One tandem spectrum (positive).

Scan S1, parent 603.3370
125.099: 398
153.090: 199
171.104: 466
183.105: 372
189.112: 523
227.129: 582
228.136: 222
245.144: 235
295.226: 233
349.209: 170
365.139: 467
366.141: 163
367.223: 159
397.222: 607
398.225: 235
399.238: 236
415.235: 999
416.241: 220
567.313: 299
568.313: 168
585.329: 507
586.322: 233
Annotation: Ion formula probably C30H51O12+. tR 5.3 min.
Fragment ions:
- 585.329 = C30H49O11+ loss of H2O
- 415.235 = C21H35O8+
- 399.238 = C21H35O7+
- 397.222 = C21H33O7+
- 227.129 = C12H19O4+
- 189.112 = C9H17O4+
- 183.105 = C10H15O3+
- 171.104 = C9H15O3+
- 125.099 = C8H13O+

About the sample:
Source: Homo sapiens
Acquired on: maXis
Study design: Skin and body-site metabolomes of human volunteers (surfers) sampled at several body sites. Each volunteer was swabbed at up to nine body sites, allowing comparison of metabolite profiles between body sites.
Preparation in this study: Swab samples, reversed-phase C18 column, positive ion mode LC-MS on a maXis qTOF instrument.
Run details: material: skin swab, hand; method: C18 column, positive mode, maXis
Study: Surferbiome Morocco
